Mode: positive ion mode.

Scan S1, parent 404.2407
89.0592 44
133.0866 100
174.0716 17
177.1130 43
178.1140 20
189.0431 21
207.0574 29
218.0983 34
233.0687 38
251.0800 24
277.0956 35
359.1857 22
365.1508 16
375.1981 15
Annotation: By mass alone: 89.0592 C4H9O2+. No confident formula. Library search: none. Retention time: 3.2 min.

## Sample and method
Species: Homo sapiens
Mass spectrometer: maXis
Preparation in this study: Skin sampled with 50% ethanol-soaked cotton swabs, extracted with 100% methanol, internal standards sulfamethizole and sulfachloropyridazine; reverse-phase C18 LC-MS, ESI positive, maXis Impact HD.
Material: face skin swab
Extract: methanol 100%
Time: clinic visit
Clinical group: transplant recipients, chronic illness
Method: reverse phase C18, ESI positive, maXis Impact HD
Side: Right
Treatment: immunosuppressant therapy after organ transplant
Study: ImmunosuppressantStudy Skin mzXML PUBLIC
